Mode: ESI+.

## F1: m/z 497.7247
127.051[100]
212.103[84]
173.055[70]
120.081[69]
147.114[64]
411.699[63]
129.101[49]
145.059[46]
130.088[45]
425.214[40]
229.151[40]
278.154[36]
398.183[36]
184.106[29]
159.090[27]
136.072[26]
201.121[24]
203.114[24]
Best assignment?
By mass alone: 173.055 C6H9N2O4+, 127.051 C5H7N2O2+, 120.081 C8H10N+. No confident formula. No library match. Retention time: 223 s.

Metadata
Source: Mus musculus
Acquired on: maXis 4G
Study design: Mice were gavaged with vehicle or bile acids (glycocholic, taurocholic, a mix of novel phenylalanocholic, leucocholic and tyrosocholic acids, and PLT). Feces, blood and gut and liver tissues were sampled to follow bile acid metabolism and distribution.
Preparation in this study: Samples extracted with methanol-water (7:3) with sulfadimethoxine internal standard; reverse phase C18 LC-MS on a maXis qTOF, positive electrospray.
Run details: treatment: vehicle; extract: methanol-water (7:3); material: caecum
Dataset: Bile acids gavage experiment
Keywords: bile acids, mice
